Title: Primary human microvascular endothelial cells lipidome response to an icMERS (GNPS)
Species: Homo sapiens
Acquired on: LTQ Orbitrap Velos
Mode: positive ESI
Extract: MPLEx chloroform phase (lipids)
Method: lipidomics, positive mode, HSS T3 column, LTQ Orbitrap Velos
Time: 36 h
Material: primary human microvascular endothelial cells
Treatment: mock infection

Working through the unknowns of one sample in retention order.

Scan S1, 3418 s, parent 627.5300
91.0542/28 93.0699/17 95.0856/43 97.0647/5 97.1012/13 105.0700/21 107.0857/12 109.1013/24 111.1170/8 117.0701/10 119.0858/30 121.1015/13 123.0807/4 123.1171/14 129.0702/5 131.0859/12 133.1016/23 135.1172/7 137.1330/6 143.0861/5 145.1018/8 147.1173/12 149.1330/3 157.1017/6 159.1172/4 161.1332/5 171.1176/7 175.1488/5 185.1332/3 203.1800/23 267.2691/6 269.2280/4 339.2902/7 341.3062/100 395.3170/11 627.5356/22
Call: By mass alone: 171.1176 C13H15+, 161.1332 C12H17+, 157.1017 C12H13+, 147.1173 C11H15+, 145.1018 C11H13+, 137.1330 C10H17+, 135.1172 C10H15+, 133.1016 C10H13+, 131.0859 C10H11+, 123.1171 C9H15+, 121.1015 C9H13+, 119.0858 C9H11+, 117.0701 C9H9+, 111.1170 C8H15+, 109.1013 C8H13+, 107.0857 C8H11+, 105.0700 C8H9+, 97.1012 C7H13+, 95.0856 C7H11+, 93.0699 C7H9+, 91.0542 C7H7+. No confident formula. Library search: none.

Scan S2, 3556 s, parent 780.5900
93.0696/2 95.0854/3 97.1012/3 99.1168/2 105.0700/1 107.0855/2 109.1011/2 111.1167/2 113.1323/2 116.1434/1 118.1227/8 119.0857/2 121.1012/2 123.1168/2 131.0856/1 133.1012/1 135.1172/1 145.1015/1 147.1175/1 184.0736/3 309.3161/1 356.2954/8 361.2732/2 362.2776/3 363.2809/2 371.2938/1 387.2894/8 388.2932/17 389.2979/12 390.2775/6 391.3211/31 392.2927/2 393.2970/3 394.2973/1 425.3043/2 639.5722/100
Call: By mass alone: 118.1227 C6H16NO+. No confident formula. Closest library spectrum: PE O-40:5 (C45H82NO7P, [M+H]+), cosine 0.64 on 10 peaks; too weak to name it.

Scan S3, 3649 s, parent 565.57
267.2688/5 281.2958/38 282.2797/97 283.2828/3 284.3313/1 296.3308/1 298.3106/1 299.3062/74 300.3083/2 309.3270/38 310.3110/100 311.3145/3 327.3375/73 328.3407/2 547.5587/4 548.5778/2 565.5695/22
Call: No confident formula. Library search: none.

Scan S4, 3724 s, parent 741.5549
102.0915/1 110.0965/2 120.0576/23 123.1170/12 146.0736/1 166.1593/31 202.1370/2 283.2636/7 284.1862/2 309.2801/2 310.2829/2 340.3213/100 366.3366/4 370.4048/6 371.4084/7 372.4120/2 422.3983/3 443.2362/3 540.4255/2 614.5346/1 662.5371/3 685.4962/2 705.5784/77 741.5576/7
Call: By mass alone: 166.1593 C11H20N+, 123.1170 C9H15+. No confident formula. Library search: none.

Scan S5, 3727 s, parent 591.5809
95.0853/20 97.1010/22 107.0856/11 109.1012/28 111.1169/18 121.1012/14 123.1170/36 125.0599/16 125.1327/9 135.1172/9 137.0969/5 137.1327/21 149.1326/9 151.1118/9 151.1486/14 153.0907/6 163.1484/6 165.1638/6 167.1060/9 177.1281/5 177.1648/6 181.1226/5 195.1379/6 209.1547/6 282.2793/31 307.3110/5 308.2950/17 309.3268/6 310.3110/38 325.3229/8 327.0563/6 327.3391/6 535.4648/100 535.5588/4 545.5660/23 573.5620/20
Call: By mass alone: 165.1638 C12H21+, 163.1484 C12H19+, 151.1486 C11H19+, 149.1326 C11H17+, 137.1327 C10H17+, 137.0969 C9H13O+, 135.1172 C10H15+, 125.1327 C9H17+, 123.1170 C9H15+, 121.1012 C9H13+, 111.1169 C8H15+, 109.1012 C8H13+, 107.0856 C8H11+, 97.1010 C7H13+, 95.0853 C7H11+. No confident formula. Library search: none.

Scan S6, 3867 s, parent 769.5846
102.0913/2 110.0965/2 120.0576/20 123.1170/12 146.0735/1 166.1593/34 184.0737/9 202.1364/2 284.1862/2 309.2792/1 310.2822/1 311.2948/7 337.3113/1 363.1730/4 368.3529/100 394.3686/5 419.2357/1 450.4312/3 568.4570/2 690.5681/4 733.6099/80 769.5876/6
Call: By mass alone: 166.1593 C11H20N+, 123.1170 C9H15+. No confident formula. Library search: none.

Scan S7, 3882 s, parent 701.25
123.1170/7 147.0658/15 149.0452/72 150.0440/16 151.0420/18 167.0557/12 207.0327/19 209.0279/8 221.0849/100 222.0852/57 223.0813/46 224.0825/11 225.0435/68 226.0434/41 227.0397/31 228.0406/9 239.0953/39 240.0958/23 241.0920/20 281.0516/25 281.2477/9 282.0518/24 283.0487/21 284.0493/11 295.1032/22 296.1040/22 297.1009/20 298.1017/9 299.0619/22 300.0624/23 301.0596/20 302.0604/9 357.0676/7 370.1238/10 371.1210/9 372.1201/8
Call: By mass alone: 123.1170 C9H15+. No confident formula. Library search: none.

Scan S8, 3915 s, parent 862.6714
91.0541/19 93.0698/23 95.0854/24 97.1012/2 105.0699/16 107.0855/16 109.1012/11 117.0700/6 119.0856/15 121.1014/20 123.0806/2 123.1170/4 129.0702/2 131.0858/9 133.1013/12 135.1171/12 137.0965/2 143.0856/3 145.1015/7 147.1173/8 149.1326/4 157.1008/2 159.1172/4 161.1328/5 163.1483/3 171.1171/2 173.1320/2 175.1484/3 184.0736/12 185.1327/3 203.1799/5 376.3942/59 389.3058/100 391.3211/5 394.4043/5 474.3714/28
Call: By mass alone: 161.1328 C12H17+, 147.1173 C11H15+, 145.1015 C11H13+, 135.1171 C10H15+, 133.1013 C10H13+, 131.0858 C10H11+, 121.1014 C9H13+, 119.0856 C9H11+, 117.0700 C9H9+, 109.1012 C8H13+, 107.0855 C8H11+, 105.0699 C8H9+, 95.0854 C7H11+, 93.0698 C7H9+, 91.0541 C7H7+. No confident formula. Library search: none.

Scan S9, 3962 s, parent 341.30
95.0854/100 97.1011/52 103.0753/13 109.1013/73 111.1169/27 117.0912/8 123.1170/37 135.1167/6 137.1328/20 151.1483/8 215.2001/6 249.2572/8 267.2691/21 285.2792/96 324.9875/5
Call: By mass alone: 151.1483 C11H19+, 137.1328 C10H17+, 135.1167 C10H15+, 123.1170 C9H15+, 117.0912 C6H13O2+, 111.1169 C8H15+, 109.1013 C8H13+, 97.1011 C7H13+, 95.0854 C7H11+. No confident formula. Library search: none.

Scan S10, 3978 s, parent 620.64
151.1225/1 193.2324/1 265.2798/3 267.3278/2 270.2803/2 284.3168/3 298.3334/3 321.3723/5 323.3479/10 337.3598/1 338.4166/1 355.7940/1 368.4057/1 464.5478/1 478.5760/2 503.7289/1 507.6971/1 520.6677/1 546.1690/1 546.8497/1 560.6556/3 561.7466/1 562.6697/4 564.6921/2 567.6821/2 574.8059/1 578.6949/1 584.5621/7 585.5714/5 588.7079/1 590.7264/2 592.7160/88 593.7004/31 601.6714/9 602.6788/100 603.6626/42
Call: Likely inorganic or metal-containing ion.

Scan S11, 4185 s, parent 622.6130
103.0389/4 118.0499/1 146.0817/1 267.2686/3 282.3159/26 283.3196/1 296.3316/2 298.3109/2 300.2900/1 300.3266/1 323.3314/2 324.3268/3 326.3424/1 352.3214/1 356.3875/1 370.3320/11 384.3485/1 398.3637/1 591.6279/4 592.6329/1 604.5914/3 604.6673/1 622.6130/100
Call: By mass alone: 103.0389 C4H7O3+. No confident formula. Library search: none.

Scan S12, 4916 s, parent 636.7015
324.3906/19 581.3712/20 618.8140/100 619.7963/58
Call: Likely inorganic or metal-containing ion.

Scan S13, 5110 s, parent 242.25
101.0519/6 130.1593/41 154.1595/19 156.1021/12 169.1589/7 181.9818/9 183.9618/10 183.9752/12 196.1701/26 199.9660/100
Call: By mass alone: 154.1595 C10H20N+, 130.1593 C8H20N+. No confident formula. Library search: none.

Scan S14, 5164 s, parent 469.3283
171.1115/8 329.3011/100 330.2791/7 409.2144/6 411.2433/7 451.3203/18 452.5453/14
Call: No confident formula. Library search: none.

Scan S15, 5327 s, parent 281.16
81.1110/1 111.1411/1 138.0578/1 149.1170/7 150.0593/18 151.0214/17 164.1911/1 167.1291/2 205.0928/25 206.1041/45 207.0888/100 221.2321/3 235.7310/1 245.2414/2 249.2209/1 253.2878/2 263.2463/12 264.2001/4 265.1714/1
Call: By mass alone: 149.1170 C7H17O3+. No confident formula. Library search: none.

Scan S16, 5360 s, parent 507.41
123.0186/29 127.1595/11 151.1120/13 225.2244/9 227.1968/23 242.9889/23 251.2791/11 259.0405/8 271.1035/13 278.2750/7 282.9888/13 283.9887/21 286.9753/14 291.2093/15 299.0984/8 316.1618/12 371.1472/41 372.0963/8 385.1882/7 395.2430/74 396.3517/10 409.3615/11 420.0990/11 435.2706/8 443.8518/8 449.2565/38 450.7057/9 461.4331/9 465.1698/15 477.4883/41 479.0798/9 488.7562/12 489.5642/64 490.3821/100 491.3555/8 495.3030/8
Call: By mass alone: 151.1120 C10H15O+, 123.0186 C5H3N2O2+. No confident formula. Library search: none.

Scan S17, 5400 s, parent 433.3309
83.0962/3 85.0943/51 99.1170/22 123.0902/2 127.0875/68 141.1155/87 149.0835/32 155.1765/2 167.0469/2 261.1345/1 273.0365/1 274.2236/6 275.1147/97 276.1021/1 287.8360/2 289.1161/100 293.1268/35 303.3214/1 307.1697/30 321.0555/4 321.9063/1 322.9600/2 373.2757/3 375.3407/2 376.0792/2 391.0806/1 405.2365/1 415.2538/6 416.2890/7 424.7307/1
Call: By mass alone: 127.0875 C6H11N2O+, 99.1170 C7H15+. No confident formula. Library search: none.
